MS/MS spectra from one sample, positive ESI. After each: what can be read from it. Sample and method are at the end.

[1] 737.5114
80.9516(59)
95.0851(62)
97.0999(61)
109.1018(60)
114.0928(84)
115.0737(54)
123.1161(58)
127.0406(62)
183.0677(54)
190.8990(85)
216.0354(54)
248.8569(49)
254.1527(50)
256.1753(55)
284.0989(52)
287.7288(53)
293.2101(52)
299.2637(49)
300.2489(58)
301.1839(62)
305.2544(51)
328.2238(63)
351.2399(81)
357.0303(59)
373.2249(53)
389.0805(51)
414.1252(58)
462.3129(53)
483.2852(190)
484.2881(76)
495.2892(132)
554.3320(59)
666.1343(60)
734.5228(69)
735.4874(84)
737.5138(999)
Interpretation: Small ions: 109.1018 C8H13+, 97.0999 C7H13+. Formula: undetermined. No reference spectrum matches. Elutes at 10.5 min.

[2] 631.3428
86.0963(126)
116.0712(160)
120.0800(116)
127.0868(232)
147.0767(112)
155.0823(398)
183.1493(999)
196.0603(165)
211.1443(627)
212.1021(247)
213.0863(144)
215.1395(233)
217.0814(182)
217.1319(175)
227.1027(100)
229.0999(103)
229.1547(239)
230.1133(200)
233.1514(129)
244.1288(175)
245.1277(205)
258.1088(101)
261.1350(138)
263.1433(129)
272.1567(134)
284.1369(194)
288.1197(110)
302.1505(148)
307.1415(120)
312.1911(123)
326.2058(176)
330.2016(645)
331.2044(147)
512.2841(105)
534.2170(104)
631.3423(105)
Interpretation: C31H47N6O8+; most likely C31H46N6O8 as [M+H]+. No structure assigned. Class: Polypeptides. Estimated probability 0.90. Elutes at 3.5 min.
Peak formulas, by exact mass: 86.0963: C5H12N+ | 116.0712: C5H10NO2+ | 120.0800: C8H10N+ | 127.0868: C6H11N2O+ | 147.0767: C5H11N2O3+ | 155.0823: C7H11N2O2+ | 183.1493: C10H19N2O+ | 211.1443: C11H19N2O2+ | 212.1021: C9H14N3O3+ | 215.1395: C10H19N2O3+ | 229.1547: C11H21N2O3+ | 230.1133: C9H16N3O4+ | 244.1288: C10H18N3O4+ | 245.1277: C14H17N2O2+ | 258.1088: C10H16N3O5+ | 272.1567: C7H22N5O6+ | 288.1197: C11H18N3O6+ | 302.1505: C16H20N3O3+ | 512.2841: C27H38N5O5+ (C4H9NO3 lost) | 631.3423: C31H47N6O8+ precursor

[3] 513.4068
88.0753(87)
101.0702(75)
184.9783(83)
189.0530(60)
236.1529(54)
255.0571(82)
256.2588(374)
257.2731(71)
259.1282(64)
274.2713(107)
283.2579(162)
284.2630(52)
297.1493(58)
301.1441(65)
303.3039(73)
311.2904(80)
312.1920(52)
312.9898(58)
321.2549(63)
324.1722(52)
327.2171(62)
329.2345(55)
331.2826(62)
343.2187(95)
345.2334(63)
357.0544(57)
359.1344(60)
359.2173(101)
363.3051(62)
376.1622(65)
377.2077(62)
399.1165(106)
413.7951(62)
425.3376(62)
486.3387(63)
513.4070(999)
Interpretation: Small ions: 101.0702 C4H9N2O+, 88.0753 C4H10NO+. Formula: undetermined. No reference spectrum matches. Elutes at 13.0 min.

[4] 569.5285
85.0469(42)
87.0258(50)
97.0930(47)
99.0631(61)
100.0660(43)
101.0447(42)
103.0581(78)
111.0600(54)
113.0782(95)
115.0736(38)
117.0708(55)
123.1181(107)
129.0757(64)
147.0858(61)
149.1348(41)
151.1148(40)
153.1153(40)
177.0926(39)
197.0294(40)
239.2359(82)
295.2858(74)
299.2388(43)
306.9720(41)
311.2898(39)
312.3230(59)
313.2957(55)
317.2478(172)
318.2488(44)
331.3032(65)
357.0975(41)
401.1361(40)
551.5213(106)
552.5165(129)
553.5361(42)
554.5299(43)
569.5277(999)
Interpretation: Neutral losses: H2O to 551.5213. Ranked ion formulas (unconfirmed): C34H69N2O4+ (score 0.56, explains 46%). The first would be C34H68N2O4 as [M+H]+. Assuming C34H69N2O4+: assigned ions: 551.5213 C34H67N2O3+, 312.3230 C20H42NO+, 299.2388 C21H31O+, 239.2359 C16H31O+, 177.0926 C11H13O2+, 123.1181 C9H15+, 117.0708 C9H9+, 115.0736 C6H11O2+. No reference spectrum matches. Elutes at 8.6 min.

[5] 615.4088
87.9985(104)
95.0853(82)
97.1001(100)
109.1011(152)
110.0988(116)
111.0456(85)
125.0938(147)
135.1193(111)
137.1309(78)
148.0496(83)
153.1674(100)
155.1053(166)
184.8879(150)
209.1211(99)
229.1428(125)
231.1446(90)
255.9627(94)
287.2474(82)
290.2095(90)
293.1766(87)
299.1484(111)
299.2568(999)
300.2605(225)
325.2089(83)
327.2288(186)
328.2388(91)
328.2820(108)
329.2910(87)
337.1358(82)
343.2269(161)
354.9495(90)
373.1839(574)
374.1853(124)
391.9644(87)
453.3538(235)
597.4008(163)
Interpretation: Neutral losses: H2O to 597.4008, C6H10O5 to 453.3538. Small ions: 97.1001 C7H13+. Formula: undetermined. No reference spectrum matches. Elutes at 7.8 min.

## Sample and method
Source given for the study: environmental samples
Instrument: maXis
Preparation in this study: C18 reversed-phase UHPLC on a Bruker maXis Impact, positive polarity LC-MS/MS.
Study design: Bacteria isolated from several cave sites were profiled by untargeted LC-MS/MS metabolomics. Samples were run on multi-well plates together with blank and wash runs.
Material: bacterial isolate
Setting: cave
Project: Cave Bacteria Metabolic Profiling
Accession: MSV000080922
